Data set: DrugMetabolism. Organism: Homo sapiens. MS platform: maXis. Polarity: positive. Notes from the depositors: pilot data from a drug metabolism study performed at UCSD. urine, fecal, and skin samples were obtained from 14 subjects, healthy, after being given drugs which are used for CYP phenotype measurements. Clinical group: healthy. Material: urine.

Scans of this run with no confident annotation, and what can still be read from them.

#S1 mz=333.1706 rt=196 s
130.048 | 76; 149.057 | 1000 [C9H9O2+]; 175.108 | 63; 177.036 | 63; 211.047 | 96; 219.066 | 67 [C12H11O4+]; 227.098 | 134; 233.078 | 134 [C13H13O4+]; 246.080 | 81; 267.132 | 69; 273.115 | 112; 279.143 | 190; 281.228 | 96; 285.074 | 72; 297.150 | 112 [C19H21O3+ loss of 2 H2O]; 298.140 | 76; 315.158 | 387 [C19H23O4+ loss of H2O]; 316.161 | 63; 324.664 | 67; 331.121 | 125; 331.230 | 67; 333.169 | 242 [precursor]
What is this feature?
Ion formula probably C19H25O5+.

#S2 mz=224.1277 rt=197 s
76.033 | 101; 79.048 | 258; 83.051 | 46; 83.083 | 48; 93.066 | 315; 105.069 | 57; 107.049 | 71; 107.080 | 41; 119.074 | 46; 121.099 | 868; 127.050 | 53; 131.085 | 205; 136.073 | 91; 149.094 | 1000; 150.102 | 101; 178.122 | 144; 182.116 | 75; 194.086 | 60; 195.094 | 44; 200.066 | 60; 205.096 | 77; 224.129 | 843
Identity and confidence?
The ion is C12H18NO3+.

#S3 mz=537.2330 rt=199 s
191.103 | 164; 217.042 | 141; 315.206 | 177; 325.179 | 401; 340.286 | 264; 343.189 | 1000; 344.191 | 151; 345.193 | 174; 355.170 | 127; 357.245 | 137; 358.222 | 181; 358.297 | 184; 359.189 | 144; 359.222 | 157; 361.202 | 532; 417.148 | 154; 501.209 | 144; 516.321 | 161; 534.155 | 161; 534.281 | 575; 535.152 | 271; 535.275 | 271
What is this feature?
Mass differences fit 2 H2O to 501.209, C6H8O6 to 361.202. Formula: undetermined. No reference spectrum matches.

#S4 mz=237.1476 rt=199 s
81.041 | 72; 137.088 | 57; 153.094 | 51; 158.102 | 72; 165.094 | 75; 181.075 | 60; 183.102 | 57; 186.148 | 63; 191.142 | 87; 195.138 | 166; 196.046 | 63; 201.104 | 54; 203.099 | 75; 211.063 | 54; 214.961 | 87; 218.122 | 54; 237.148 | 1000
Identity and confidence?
The ion is C14H21O3+. A better scan would help confirm this.

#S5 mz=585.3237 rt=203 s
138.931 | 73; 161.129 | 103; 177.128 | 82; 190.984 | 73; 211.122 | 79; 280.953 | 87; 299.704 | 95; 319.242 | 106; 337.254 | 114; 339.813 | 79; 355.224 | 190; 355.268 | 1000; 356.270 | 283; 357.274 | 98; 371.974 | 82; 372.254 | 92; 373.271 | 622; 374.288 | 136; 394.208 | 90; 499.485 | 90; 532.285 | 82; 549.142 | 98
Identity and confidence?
Ion formula probably C30H49O11+.

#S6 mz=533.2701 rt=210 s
123.116 | 59 [C9H15+]; 167.092 | 54 [C6H15O5+]; 177.106 | 77; 257.220 | 61; 285.223 | 80 [C20H29O+]; 317.039 | 66; 319.228 | 75 [C20H31O3+]; 337.267 | 54 [C19H38NaO3+]; 355.232 | 54 [C16H35O8+]; 357.240 | 1000; 358.259 | 174; 361.197 | 75; 402.898 | 70; 419.166 | 54 [C20H28NaO8+]; 420.916 | 66; 447.202 | 61; 451.964 | 63; 461.215 | 59; 480.449 | 61; 489.242 | 56; 491.172 | 77; 496.754 | 66
What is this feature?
Ion formula probably C27H42NaO9+. A better scan would help confirm this.

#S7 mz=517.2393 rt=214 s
199.021 | 676; 200.028 | 80; 224.141 | 62; 268.056 | 73; 283.256 | 64; 285.263 | 167; 286.263 | 127; 295.169 | 204; 301.163 | 76; 301.213 | 93; 303.273 | 67; 323.165 | 140 [C14H27O8+]; 341.176 | 626; 341.210 | 293; 342.174 | 87; 342.224 | 171; 343.185 | 87 [C19H28NaO4+]; 343.244 | 62; 366.892 | 67; 467.944 | 71; 505.247 | 67; 517.237 | 1000 [precursor]
Identity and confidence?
Ion formula probably C26H38NaO9+. A better scan would help confirm this.

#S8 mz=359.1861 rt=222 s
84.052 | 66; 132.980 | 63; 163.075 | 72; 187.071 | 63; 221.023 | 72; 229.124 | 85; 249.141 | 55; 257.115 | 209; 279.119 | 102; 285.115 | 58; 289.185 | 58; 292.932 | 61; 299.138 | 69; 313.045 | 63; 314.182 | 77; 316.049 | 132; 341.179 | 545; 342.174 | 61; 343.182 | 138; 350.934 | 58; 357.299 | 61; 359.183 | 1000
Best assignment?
The ion is C21H27O5+. A better scan would help confirm this.

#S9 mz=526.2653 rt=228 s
141.017 | 50 [C6H5O4+]; 205.121 | 58 [C13H17O2+]; 210.969 | 48; 219.115 | 71 [C17H15+]; 231.132 | 56; 264.079 | 61; 287.199 | 235 [C19H27O2+]; 288.207 | 61; 313.217 | 1000 [C21H29O2+]; 314.222 | 259; 331.223 | 309 [C21H31O3+]; 332.234 | 177 [C24H30N+]; 349.880 | 56; 351.347 | 52; 353.212 | 864; 354.211 | 86 [C15H32NO8+]; 355.216 | 50; 386.922 | 50; 435.496 | 99; 463.234 | 274 [C25H35O8+ loss of CH5NO2]; 489.248 | 413; 490.247 | 220
Best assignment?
Likely formula C26H36O10 ([M+NH4]+, ion C26H40NO10+). A better scan would help confirm this.

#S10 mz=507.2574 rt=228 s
109.097 | 67; 167.105 | 60 [C10H15O2+]; 181.092 | 70; 193.100 | 77 [C15H13+]; 215.154 | 65; 233.128 | 75; 233.154 | 75 [C15H21O2+]; 257.160 | 70; 313.168 | 65; 313.216 | 1000 [C21H29O2+]; 314.226 | 238; 331.225 | 553 [C21H31O3+]; 332.230 | 132; 337.231 | 84; 373.948 | 65; 379.883 | 77; 391.006 | 72; 419.004 | 77; 419.165 | 62 [C22H27O8+ loss of C5H12O]; 471.246 | 65; 489.236 | 147; 490.245 | 72
Identity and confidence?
Ion formula probably C27H39O9+. Another ion of the same compound would help confirm this.

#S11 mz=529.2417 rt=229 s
184.088 | 50; 199.020 | 73 [C6H8NaO6+]; 243.112 | 41; 313.218 | 56 [C21H29O2+]; 315.226 | 50 [C19H32NaO2+]; 330.092 | 73; 336.217 | 46; 340.907 | 43; 353.210 | 1000; 354.214 | 220; 355.180 | 56; 355.218 | 43; 360.839 | 53; 371.257 | 56; 371.749 | 36; 387.188 | 38; 425.176 | 38; 451.915 | 38; 463.242 | 84; 464.244 | 60; 468.816 | 46; 529.243 | 757 [precursor]
What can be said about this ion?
Likely formula C27H38O9 ([M+Na]+, ion C27H38NaO9+).
Structure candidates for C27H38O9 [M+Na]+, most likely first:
  11-Hydroxyprogesterone 11-glucuronide, CC(=O)C1CCC2C3CCC4=CC(=O)CCC4(C)C3C(OC3OC(C(=O)O)C(O)C(O)C3O)CC12C: 17%
  none of these: 83%

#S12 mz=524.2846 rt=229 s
163.074 | 151 [C10H11O2+]; 164.921 | 93; 191.108 | 79; 197.079 | 89 [C10H13O4+]; 262.924 | 131; 313.216 | 1000 [C21H29O2+]; 314.216 | 141; 331.226 | 333 [C21H31O3+]; 332.226 | 258; 345.205 | 172 [C21H29O4+]; 353.213 | 316 [C16H33O8+]; 367.121 | 82; 384.867 | 93; 384.929 | 82; 403.939 | 107; 423.061 | 89; 463.160 | 86; 463.236 | 265; 489.242 | 440 [C27H37O8+ loss of H2O + NH3]; 490.250 | 189; 490.751 | 82; 491.262 | 124
What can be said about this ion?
Likely formula C27H38O9 ([M+NH4]+, ion C27H42NO9+). Another ion of the same compound would help confirm this.

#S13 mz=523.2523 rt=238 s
123.084 | 139; 207.938 | 92; 219.139 | 109 [C14H19O2+]; 229.932 | 83; 265.012 | 83; 274.953 | 86; 299.190 | 96; 301.220 | 149; 318.918 | 102; 327.197 | 221; 329.215 | 406; 330.222 | 112; 345.262 | 89; 347.192 | 155; 347.223 | 1000 [C21H31O4+]; 348.229 | 389; 349.227 | 125; 380.903 | 102; 412.447 | 99; 447.031 | 99; 503.231 | 238; 523.250 | 399 [precursor]
Best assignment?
Ion formula probably C27H39O10+.
